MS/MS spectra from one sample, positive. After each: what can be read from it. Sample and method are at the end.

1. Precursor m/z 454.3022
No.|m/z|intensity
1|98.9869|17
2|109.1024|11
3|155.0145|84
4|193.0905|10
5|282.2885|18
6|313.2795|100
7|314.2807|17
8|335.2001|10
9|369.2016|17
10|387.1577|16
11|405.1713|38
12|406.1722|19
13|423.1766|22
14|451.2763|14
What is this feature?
Neutral losses: C2H8NO4P to 313.2795. Low-mass fragments fit 109.1024 C8H13+. No formula scored well. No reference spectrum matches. Retention time: 6.5 min.

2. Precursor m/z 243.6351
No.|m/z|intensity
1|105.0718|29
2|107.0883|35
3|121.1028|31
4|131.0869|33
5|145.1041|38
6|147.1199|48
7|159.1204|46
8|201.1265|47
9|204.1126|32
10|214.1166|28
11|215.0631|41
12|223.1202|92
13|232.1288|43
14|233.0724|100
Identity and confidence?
No formula scored well. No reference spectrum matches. Retention time: 5.7 min.

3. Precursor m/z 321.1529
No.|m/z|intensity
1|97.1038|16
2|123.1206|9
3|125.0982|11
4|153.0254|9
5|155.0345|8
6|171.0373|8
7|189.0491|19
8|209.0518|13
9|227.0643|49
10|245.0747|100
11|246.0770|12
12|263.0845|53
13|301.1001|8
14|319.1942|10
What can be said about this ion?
Likely metal adduct ion. Retention time: 5.8 min.

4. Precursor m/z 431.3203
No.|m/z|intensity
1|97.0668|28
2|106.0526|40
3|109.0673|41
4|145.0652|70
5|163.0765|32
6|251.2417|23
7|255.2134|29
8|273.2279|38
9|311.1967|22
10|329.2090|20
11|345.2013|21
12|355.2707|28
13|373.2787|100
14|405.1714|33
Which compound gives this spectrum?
Best ion formula, uncertain: C27H43O4+. A better scan would help confirm this. Much of the strong signal is not assigned to this ion. Retention time: 6.6 min.

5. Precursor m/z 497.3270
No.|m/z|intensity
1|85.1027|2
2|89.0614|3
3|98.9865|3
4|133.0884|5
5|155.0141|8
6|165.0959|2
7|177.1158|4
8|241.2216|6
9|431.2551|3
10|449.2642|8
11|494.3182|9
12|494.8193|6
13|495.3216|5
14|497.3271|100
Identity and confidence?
Low-mass fragments fit 89.0614 C4H9O2+, 85.1027 C6H13+. Commonly read as 89.0614 (polyethylene glycol unit), though other structures fit. No formula scored well. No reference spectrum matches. Retention time: 7.1 min.

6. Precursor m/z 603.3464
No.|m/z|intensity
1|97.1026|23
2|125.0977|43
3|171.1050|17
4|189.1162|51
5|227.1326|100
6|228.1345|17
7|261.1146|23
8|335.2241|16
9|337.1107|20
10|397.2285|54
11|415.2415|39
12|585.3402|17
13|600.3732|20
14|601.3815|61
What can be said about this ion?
Best ion formula, uncertain: C30H51O12+. Retention time: 5.8 min.

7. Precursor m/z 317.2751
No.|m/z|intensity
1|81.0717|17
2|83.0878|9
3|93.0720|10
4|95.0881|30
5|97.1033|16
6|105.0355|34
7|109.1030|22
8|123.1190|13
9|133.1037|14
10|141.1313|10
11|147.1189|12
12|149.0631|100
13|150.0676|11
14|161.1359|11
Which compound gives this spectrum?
Low-mass fragments fit 109.1030 C8H13+, 81.0717 C6H9+. No formula scored well. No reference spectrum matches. Retention time: 6.2 min.

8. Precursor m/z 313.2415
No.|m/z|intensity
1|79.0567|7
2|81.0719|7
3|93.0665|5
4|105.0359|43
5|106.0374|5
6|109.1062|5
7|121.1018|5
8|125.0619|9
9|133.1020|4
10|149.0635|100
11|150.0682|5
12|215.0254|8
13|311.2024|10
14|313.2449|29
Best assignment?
Best ion formula, uncertain: C18H33O4+. This spectrum alone may not be enough to confirm it. Much of the strong signal is not assigned to this ion. Retention time: 6.5 min.

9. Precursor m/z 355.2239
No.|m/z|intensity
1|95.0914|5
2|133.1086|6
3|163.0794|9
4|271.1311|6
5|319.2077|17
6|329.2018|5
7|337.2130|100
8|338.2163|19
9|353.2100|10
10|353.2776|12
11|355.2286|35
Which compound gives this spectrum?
Neutral losses: H2O to 337.2130. Ranked ion formulas (unconfirmed): C23H31O3+, score 0.65. Under C23H31O3+: peaks explained: 337.2130 C23H29O2+, 319.2077 C23H27O+, 271.1311 C17H19O3+. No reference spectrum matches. Retention time: 6.8 min.

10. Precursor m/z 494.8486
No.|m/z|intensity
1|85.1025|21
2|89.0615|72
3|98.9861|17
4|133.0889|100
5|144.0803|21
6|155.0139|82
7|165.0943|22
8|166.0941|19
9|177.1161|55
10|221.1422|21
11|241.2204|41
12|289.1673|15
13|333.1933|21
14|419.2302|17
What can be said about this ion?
Low-mass fragments fit 89.0615 C4H9O2+, 85.1025 C6H13+. Commonly read as 89.0615 (polyethylene glycol unit), though other structures fit. No formula scored well. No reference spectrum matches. Retention time: 7.1 min.

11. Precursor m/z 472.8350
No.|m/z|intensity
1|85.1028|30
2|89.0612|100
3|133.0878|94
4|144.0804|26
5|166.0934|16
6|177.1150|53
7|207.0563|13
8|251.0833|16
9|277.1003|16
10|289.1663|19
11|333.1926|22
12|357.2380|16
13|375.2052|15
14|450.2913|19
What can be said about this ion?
Low-mass fragments fit 89.0612 C4H9O2+, 85.1028 C6H13+. Commonly read as 89.0612 (polyethylene glycol unit), though other structures fit. No formula scored well. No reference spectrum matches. Retention time: 7.2 min.

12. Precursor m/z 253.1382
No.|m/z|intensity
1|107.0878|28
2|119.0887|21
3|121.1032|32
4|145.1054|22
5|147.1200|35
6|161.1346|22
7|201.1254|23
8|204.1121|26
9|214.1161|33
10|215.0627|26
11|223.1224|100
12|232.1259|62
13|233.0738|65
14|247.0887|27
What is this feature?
Low-mass fragments fit 121.1032 C9H13+. No formula scored well. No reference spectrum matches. Retention time: 5.7 min.

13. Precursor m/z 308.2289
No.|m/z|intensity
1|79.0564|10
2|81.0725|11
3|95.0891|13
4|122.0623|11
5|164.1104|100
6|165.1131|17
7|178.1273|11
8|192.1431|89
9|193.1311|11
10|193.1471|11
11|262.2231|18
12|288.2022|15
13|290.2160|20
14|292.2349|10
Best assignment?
Neutral losses: H2O to 290.2160, CH2O2 to 262.2231. No formula scored well. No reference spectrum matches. Retention time: 6.3 min.

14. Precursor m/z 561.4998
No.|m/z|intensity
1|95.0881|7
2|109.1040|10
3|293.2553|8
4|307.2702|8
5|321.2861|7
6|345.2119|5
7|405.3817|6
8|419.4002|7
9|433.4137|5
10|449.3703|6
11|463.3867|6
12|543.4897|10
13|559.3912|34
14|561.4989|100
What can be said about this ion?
Neutral losses: H2O to 543.4897. No formula scored well. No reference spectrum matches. Retention time: 6.8 min.

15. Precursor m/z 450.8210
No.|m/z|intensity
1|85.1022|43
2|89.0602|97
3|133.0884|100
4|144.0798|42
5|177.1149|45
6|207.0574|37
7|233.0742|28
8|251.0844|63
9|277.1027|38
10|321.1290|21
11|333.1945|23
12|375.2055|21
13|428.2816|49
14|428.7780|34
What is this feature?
Low-mass fragments fit 89.0602 C4H9O2+, 85.1022 C6H13+. Commonly read as 89.0602 (polyethylene glycol unit), though other structures fit. No formula scored well. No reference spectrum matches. Retention time: 7.2 min.

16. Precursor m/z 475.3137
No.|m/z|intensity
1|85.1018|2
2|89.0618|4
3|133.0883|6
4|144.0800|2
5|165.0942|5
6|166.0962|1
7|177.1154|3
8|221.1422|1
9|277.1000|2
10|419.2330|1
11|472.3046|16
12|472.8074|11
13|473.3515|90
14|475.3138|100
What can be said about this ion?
Best ion formula, uncertain: C27H43N2O5+. This spectrum alone may not be enough to confirm it. Retention time: 7.2 min.

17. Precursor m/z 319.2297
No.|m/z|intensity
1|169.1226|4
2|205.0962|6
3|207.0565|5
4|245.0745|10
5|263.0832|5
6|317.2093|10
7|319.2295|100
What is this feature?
Best ion formula, uncertain: C20H31O3+. A better scan would help confirm this. Retention time: 7.0 min.

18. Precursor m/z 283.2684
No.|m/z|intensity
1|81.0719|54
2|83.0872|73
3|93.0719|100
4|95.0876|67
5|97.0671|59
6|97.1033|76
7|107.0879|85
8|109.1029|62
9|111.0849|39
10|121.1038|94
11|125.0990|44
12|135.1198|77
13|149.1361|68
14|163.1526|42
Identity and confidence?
Low-mass fragments fit 95.0876 C7H11+, 83.0872 C6H11+, 81.0719 C6H9+. No formula scored well. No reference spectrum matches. Retention time: 7.1 min.

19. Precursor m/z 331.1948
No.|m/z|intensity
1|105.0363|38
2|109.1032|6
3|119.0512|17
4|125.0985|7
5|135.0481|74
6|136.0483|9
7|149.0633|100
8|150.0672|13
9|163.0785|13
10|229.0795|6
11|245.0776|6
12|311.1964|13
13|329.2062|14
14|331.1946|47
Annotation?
Best ion formula, uncertain: C20H27O4+. A better scan would help confirm this. Much of the strong signal is not assigned to this ion. Retention time: 6.4 min.

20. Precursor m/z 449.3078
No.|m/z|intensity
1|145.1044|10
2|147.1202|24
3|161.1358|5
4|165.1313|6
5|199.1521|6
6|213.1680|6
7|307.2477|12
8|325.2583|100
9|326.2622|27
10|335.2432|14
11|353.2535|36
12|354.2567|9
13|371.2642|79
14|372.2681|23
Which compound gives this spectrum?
Neutral losses: C6H6 to 371.2642. Ranked ion formulas (unconfirmed): C27H45O3S+, score 0.12. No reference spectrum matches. Retention time: 5.7 min.

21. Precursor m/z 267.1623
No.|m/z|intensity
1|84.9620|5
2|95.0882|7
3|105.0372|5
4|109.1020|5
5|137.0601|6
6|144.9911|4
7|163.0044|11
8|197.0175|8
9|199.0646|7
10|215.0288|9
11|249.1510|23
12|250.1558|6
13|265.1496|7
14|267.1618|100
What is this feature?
Best ion formula, uncertain: C15H23O4+. A better scan would help confirm this. Retention time: 6.1 min.

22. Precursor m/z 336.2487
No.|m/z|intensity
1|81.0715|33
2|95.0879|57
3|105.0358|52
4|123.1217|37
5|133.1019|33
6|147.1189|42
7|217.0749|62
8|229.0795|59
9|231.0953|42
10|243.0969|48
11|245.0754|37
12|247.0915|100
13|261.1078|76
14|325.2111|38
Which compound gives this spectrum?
Low-mass fragments fit 81.0715 C6H9+. No formula scored well. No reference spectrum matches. Retention time: 6.2 min.

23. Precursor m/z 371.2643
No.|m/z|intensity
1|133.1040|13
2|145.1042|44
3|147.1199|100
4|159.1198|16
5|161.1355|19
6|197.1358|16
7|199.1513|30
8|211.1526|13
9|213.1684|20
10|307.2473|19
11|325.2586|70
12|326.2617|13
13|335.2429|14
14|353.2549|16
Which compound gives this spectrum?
Neutral losses: H2O to 353.2549, 2 H2O to 335.2429, CH2O2 to 325.2586, CH2O2 + H2O to 307.2473. Ranked ion formulas (unconfirmed): C21H39O3S+, score 0.23. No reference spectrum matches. Retention time: 5.7 min.

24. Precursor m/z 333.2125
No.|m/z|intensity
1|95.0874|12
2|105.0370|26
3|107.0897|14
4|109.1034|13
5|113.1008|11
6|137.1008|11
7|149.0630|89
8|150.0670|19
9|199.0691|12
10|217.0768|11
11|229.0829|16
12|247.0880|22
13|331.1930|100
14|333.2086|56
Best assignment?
Low-mass fragments fit 95.0874 C7H11+. No formula scored well. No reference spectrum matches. Retention time: 5.9 min.

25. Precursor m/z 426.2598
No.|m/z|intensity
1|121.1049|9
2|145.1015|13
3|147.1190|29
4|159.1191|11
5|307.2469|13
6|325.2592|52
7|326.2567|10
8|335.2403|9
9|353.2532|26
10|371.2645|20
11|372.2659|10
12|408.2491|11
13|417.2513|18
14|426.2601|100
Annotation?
Neutral losses: H2O to 408.2491. No formula scored well. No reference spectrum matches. Retention time: 5.7 min.

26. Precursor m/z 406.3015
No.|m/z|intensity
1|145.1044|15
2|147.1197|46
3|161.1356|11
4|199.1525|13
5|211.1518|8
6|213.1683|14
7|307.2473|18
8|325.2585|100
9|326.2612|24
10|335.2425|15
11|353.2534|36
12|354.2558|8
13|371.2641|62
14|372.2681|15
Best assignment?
Neutral losses: H2O + NH3 to 371.2641. Ranked ion formulas (unconfirmed): C21H44NO4S+, score 0.15. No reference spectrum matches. Retention time: 5.7 min.

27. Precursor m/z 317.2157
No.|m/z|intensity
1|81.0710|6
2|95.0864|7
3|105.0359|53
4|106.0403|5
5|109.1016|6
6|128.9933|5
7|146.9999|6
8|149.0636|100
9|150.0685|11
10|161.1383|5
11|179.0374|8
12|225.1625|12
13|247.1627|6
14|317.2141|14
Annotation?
Low-mass fragments fit 95.0864 C7H11+, 81.0710 C6H9+. Ranked ion formulas (unconfirmed): C17H33O3S+, score 0.31. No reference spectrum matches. Retention time: 6.7 min.

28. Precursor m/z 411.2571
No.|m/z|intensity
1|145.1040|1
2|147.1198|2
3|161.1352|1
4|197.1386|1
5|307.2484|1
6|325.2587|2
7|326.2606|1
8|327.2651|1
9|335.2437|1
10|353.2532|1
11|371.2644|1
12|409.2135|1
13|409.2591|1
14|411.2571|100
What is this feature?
Neutral losses: C3H2O3 to 325.2587. Ranked ion formulas (unconfirmed): C23H39O4S+, score 0.21. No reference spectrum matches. Retention time: 5.7 min.

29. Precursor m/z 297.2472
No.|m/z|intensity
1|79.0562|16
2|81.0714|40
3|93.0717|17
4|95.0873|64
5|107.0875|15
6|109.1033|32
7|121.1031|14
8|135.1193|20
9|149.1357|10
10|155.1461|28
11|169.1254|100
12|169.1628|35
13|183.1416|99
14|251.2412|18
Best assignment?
Neutral losses: CH2O2 to 251.2412. Low-mass fragments fit 121.1031 C9H13+, 109.1033 C8H13+, 107.0875 C8H11+, 95.0873 C7H11+, 93.0717 C7H9+, 81.0714 C6H9+, 79.0562 C6H7+. No formula scored well. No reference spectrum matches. Retention time: 7.0 min.

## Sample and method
Organism: Homo sapiens
Acquired on: impact
Run details: extract: methanol-water (1:1); method: C18 reverse phase, positive ESI, Bruker Maxis Impact; clinical group: healthy; material: feces
Dataset: SEED Grants - - Fecal
Accession: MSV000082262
